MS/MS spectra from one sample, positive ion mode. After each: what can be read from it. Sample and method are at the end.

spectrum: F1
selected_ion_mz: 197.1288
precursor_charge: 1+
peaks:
  134.0966: 100  # C9H12N+ (loss of CH5NO2)
  197.1288: 49  # C10H17N2O2+ (precursor)
  84.0807: 34  # C5H10N+
  174.9850: 21
  135.0805: 21  # C9H11O+ (loss of CH6N2O)
  158.0029: 19
  109.0648: 18  # C7H9O+ (loss of C3H8N2O)
  81.0700: 18  # C6H9+
  125.0026: 17
  153.0910: 17  # C9H13O2+ (loss of CH4N2)
Interpretation: Ion C10H17N2O2+, likely [M+H]+ of C10H16N2O2; structure open. This scan alone may not settle the call. Confidence 0.85. Retention time: 107 s.
Possible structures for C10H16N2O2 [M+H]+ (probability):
  alpha-Amino-1H-pyrrole-1-hexanoic acid, NC(CCCCn1cccc1)C(=O)O 0.35
  Amyclenomycin, NC1C=CC(CCC(N)C(=O)O)C=C1 0.03
  none of these 0.62

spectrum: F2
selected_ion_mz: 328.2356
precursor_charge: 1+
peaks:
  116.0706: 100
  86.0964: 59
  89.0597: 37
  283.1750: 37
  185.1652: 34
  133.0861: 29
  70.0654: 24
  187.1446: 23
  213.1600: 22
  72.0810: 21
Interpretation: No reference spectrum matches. Formula: undetermined. Fragments with one fitting formula: 116.0706 C5H10NO2+, 89.0597 C4H9O2+, 86.0964 C5H12N+, 72.0810 C4H10N+, 70.0654 C4H8N+. Often a marker: 89.0597 (polyethylene glycol unit), 86.0964 (leucine or isoleucine immonium), 70.0654 (proline immonium); isomers are possible. Retention time: 113 s.

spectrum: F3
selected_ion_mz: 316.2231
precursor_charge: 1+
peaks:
  72.0810: 100  # C4H10N+
  171.1492: 88  # C9H19N2O+
  116.0707: 45  # C5H10NO2+
  199.1445: 40  # C10H19N2O2+
  173.1285: 21  # C8H17N2O2+
  86.0964: 19  # C5H12N+
  87.0440: 15  # C4H7O2+
  70.0654: 10  # C4H8N+
  172.1524: 10
  217.1546: 7  # C10H21N2O3+ (loss of C5H9NO)
Interpretation: [M+H]+ of C15H29N3O4; probably CC(C)C(N)C(=O)NC(C(=O)NC(C(=O)O)C(C)C)C(C)C or a near isomer. Confidence 0.70. Retention time: 108 s.
Possible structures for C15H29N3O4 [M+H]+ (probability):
  CC(C)C(N)C(=O)NC(C(=O)NC(C(=O)O)C(C)C)C(C)C 0.70
  none of these 0.30

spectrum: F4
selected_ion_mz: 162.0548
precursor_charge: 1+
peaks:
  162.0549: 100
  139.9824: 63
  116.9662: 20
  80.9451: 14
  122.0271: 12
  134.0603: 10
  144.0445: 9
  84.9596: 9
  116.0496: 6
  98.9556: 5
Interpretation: Ion formula probably C9H8NO2+. Retention time: 114 s.

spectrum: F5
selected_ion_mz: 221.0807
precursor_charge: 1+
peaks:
  163.0389: 100  # C9H7O3+ (loss of C3H6O)
  161.0596: 74  # C10H9O2+ (loss of C2H4O2)
  221.0807: 22  # C12H13O4+ (precursor)
  175.0754: 11  # C11H11O2+ (loss of CH2O2)
  90.9766: 11
  202.0978: 10
  176.0707: 9
  164.0421: 9
  162.0631: 8
  163.1231: 7
Interpretation: Tentatively hispolon, CC(=O)C=C(O)C=Cc1ccc(O)c(O)c1 (C12H12O4, [M+H]+). Confidence 0.64. Retention time: 114 s.
Possible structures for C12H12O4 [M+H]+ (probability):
  hispolon, CC(=O)C=C(O)C=Cc1ccc(O)c(O)c1 0.64
  none of these 0.36

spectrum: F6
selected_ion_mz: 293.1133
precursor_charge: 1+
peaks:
  167.0815: 100  # C8H11N2O2+
  120.0809: 18  # C8H10N+
  114.0551: 18  # C5H8NO2+
  293.1130: 14  # C14H17N2O5+ (precursor)
  168.0846: 11
  166.0861: 11  # C9H12NO2+
  70.0654: 9  # C4H8N+
  116.0707: 9  # C5H10NO2+
  278.1143: 9
  96.0443: 8  # C5H6NO+
Interpretation: Ion C14H17N2O5+, likely [M+H]+ of C14H16N2O5; structure open. Confidence 0.83. Retention time: 109 s.

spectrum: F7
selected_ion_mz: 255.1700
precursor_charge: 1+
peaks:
  227.1752: 100  # C12H23N2O2+ (loss of CO)
  255.1702: 67  # C13H23N2O3+ (precursor)
  158.1174: 50  # C8H16NO2+ (loss of C5H7NO)
  98.0964: 33  # C6H12N+
  70.0653: 18  # C4H8N+
  89.0596: 13
  183.0992: 11
  114.1279: 11  # C7H16N+
  84.0808: 11  # C5H10N+
  127.0390: 9  # C6H7O3+
Interpretation: Ion formula probably C13H23N2O3+. Confidence 0.88. Retention time: 106 s.

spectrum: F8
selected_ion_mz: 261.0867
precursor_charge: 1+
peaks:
  188.0708: 100  # C11H10NO2+ (loss of C2H3NO2)
  170.0600: 29  # C11H8NO+ (loss of C2H5NO3)
  145.0762: 21  # C9H9N2+
  132.0810: 15  # C9H10N+
  189.0743: 11
  205.0975: 9  # C11H13N2O2+ (loss of C2O2)
  216.1132: 8
  130.0653: 6  # C9H8N+
  130.0868: 6
  104.0529: 6
Interpretation: Tentatively O=C(O)C1Cc2c([nH]c3ccccc23)C(C(=O)O)N1 (C13H12N2O4, [M+H]+). Confidence 0.68. Retention time: 112 s.
Possible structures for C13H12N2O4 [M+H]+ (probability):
  O=C(O)C1Cc2c([nH]c3ccccc23)C(C(=O)O)N1 0.68
  none of these 0.32

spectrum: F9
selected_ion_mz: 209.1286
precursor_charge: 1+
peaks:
  209.1286: 100  # C11H17N2O2+ (precursor)
  162.0549: 51
  163.0580: 36
  149.0597: 35  # C9H9O2+ (loss of C2H8N2)
  105.0336: 20  # C7H5O+
  164.1069: 20  # C10H14NO+ (loss of CH3NO)
  192.1021: 16  # C11H14NO2+ (loss of NH3)
  193.0844: 13
  181.0972: 12  # C9H13N2O2+ (loss of C2H4)
  193.0975: 11  # C10H13N2O2+ (loss of CH4)
Interpretation: Ion formula probably C11H17N2O2+. Confidence 0.50. Retention time: 109 s.

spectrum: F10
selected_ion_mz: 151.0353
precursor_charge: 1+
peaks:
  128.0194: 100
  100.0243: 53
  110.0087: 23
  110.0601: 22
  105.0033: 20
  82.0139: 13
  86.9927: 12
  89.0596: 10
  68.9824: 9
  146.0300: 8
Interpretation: Probably not a sample metabolite as such: magnesium adduct ion, MgC5H7N2O2+. Confidence 0.79. Retention time: 108 s.

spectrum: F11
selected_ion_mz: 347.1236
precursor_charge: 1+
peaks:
  167.0815: 100  # C8H11N2O2+
  136.0620: 15
  72.0810: 10  # C4H10N+
  168.0849: 9
  139.0870: 7  # C7H11N2O+
  347.1244: 6  # C17H19N2O6+ (precursor)
  86.0964: 6  # C5H12N+
  171.1490: 5
  111.0918: 4  # C6H11N2+
  70.0654: 4
Interpretation: Ion formula probably C17H19N2O6+. The call may need more than this one scan. Confidence 0.66. Retention time: 111 s.
Possible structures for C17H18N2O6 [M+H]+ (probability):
  O=C(O)c1cc2c([nH]c3ccccc32)c(C(O)CC(O)C(O)CO)n1 (in silico) 0.11
  none of these 0.89

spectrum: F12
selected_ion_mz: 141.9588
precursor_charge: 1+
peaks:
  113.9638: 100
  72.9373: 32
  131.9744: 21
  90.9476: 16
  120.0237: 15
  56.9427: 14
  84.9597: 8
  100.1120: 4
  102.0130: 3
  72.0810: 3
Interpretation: Reads as inorganic or metal-containing ion. Confidence 0.80. Retention time: 108 s.

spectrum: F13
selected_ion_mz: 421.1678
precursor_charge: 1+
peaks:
  421.1678: 100  # C20H23F2N4O4+ (precursor)
  361.1466: 14  # C18H19F2N4O2+ (loss of C2H4O2)
  139.0392: 13
  403.1580: 13  # C20H21F2N4O3+ (loss of H2O)
  81.0336: 11  # C5H5O+
  91.8893: 7
  84.0808: 7  # C5H10N+
  84.0444: 6  # C4H6NO+
  335.1149: 5  # C15H16FN4O4+ (loss of C5H7F)
  70.0655: 5  # C4H8N+
Interpretation: Ion formula probably C20H23F2N4O4+. Confidence 0.51. Retention time: 111 s.
Possible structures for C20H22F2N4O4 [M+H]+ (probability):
  CC(N)C(=O)NC1CCN(c2c(F)cc3c(=O)c(C(=O)O)cn(C4CC4)c3c2F)C1 0.43
  none of these 0.57

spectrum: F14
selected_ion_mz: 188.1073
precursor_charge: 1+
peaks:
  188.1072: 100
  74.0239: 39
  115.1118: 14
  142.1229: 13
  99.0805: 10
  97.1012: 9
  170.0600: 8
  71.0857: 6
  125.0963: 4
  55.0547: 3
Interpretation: Ion formula probably C12H14NO+. The call may need more than this one scan. Retention time: 112 s.

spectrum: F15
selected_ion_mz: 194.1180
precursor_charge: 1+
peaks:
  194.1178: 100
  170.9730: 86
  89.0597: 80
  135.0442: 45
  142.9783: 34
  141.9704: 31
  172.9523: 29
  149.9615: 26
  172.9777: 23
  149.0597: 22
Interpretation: Ion formula probably C11H16NO2+. This scan alone may not settle the call. Some main peaks are unassigned, so the spectrum may be mixed. Retention time: 110 s.
